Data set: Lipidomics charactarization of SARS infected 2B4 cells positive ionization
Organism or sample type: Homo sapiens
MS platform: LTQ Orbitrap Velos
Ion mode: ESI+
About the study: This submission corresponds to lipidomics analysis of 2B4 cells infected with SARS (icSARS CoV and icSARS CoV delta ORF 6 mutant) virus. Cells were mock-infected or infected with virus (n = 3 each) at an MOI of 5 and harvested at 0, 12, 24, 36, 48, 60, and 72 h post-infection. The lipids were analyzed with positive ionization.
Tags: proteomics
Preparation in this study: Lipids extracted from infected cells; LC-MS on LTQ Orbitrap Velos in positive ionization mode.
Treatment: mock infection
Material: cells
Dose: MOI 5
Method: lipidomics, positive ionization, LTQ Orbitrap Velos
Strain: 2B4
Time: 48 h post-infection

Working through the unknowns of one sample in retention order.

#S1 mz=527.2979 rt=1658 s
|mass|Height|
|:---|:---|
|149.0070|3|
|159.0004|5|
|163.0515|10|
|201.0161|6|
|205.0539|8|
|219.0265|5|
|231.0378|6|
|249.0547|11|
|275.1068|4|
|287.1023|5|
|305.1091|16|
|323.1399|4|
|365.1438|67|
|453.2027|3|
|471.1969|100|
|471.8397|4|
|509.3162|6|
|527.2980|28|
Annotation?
Ion formula probably C31H43O7+. A better scan would help confirm this. Some main peaks are unassigned, so the spectrum may be mixed.

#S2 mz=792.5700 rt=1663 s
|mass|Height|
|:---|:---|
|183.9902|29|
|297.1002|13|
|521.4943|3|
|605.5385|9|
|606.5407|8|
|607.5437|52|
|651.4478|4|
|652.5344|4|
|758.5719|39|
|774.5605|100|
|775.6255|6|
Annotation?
A weak lead: PS 36:0, C42H82NO10P, [M+H]+. A better scan would help confirm this. Confidence 0.66.

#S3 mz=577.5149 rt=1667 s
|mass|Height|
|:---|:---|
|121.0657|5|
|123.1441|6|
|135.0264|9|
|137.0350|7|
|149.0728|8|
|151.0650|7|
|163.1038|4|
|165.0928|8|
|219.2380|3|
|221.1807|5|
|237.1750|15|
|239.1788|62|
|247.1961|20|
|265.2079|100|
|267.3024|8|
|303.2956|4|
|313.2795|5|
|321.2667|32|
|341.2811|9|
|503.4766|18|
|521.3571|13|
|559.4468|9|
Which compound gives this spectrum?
Ion formula probably C37H69O4+. A better scan would help confirm this.

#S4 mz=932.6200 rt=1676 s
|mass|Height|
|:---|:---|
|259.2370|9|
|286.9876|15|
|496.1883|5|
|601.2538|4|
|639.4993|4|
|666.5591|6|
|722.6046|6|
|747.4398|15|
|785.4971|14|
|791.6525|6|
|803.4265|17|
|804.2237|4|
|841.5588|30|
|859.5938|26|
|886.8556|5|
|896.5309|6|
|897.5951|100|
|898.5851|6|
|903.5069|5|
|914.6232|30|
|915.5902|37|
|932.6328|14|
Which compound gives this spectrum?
Ion formula probably C49H91NO13P+. A better scan would help confirm this.

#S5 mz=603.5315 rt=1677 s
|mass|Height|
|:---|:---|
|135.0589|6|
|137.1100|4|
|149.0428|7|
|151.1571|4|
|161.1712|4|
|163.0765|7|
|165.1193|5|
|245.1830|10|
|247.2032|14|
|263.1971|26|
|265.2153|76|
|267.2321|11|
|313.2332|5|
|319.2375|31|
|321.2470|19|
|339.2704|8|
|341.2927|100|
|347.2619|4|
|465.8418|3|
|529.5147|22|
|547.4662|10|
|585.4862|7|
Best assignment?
Ion formula C39H71O4+; adduct and structure open. A better scan would help confirm this.

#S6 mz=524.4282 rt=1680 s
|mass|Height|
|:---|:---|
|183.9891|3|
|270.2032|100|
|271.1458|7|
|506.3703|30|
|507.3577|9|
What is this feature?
Ion formula probably C31H58NO5+. A better scan would help confirm this. Some main peaks are unassigned, so the spectrum may be mixed.

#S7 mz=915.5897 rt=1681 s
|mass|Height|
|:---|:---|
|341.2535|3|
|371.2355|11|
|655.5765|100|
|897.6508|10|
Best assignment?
A weak lead: PI 40:4, C49H87O13P, [M+H]+. A better scan would help confirm this. Confidence 0.69.

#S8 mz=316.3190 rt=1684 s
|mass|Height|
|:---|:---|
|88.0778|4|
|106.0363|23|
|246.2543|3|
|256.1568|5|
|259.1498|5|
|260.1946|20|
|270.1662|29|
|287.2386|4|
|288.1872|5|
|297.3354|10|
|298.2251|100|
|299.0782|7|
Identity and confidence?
Ion formula probably C19H42NO2+.

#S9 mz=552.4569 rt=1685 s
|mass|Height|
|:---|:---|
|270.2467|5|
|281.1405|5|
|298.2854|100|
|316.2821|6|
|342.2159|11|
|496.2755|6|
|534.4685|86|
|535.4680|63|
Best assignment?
Ion formula probably C33H62NO5+. A better scan would help confirm this.

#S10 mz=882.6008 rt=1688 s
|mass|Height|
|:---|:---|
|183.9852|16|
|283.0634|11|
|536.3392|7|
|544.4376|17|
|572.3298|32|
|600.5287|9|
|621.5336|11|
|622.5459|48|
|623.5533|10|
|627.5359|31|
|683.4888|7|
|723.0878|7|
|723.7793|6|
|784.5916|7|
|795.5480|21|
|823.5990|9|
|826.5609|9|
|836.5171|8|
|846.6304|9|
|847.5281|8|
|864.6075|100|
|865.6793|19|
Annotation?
Ion formula probably C45H89NO13P+. Another ion of the same compound would help confirm this.

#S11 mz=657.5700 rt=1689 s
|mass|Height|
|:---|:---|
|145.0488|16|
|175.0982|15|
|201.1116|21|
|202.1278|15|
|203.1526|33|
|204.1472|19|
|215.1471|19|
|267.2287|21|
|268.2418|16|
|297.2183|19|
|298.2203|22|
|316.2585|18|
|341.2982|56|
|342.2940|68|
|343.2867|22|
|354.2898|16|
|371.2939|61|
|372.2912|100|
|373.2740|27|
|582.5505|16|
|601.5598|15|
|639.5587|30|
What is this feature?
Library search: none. No confident formula. Mass differences fit H2O to 639.5587.

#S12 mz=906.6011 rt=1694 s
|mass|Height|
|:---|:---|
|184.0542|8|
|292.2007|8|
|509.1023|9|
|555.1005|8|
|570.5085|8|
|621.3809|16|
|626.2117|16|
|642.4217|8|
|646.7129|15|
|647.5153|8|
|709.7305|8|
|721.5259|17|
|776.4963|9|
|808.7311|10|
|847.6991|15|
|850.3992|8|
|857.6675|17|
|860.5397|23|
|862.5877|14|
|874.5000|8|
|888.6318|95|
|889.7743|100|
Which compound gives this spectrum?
Ion formula probably C47H89NO13P+. Another ion of the same compound would help confirm this. Some main peaks are unassigned, so the spectrum may be mixed.

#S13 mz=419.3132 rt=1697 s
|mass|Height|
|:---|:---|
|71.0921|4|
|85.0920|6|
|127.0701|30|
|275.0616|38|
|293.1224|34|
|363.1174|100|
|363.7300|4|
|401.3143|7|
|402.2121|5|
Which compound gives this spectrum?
Ion formula C26H43O4+; adduct and structure open. A better scan would help confirm this. Some main peaks are unassigned, so the spectrum may be mixed.

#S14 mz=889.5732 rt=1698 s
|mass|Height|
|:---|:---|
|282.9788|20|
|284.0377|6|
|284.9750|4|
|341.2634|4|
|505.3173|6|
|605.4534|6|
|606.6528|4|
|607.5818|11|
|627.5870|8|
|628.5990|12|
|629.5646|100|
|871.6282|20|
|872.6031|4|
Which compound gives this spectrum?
A weak lead: PI 38:3, C47H85O13P, [M+H]+. A better scan would help confirm this. Confidence 0.69.

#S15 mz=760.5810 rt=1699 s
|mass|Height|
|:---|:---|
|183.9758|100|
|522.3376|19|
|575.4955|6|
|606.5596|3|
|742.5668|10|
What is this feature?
Ion formula C42H83NO8P+; adduct and structure open. A better scan would help confirm this. Confidence 0.95.

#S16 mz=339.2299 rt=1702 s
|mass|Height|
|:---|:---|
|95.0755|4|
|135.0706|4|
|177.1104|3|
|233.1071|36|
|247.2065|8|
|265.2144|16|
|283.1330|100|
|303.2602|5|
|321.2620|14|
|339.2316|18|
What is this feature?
Ion formula C23H31O2+; adduct and structure open. A better scan would help confirm this. Some main peaks are unassigned, so the spectrum may be mixed.

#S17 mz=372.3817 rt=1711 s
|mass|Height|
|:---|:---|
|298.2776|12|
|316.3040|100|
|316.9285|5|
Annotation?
Ion formula probably C23H50NO2+. A better scan would help confirm this. Some main peaks are unassigned, so the spectrum may be mixed.

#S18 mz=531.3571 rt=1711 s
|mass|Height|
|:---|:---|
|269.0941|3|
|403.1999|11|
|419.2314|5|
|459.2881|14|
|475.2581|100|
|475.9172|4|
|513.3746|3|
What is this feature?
Ion formula probably C32H52O4P+. A better scan would help confirm this. Some main peaks are unassigned, so the spectrum may be mixed.

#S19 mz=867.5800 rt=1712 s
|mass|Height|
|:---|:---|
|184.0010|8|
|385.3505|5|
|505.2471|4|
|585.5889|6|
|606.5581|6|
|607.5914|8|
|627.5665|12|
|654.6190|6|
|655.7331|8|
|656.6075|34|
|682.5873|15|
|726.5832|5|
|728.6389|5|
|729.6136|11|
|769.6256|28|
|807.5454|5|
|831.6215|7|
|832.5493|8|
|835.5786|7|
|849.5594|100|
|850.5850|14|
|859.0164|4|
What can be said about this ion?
Ion formula probably C47H84N2O10P+. Another ion of the same compound would help confirm this.

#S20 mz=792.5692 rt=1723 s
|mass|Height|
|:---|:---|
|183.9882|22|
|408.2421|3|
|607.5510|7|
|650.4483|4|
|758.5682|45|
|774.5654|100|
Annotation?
Ion formula probably C42H83NO10P+. A better scan would help confirm this.

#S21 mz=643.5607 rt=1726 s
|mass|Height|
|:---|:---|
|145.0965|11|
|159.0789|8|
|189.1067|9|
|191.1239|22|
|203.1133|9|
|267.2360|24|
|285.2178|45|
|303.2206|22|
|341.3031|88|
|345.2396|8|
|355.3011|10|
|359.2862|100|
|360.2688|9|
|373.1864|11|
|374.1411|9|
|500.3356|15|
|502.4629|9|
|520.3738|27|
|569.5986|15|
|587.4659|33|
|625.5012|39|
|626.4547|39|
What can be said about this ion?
Ion formula probably C42H75O4+. A better scan would help confirm this. Some main peaks are unassigned, so the spectrum may be mixed.

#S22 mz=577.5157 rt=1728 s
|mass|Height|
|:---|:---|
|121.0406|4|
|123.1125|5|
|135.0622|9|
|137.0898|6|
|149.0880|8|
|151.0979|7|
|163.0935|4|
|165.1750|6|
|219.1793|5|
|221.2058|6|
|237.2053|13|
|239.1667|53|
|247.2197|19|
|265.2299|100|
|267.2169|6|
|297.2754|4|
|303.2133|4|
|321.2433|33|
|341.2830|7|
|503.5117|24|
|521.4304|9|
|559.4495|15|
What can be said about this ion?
Ion formula C37H69O4+; adduct and structure open. A better scan would help confirm this.
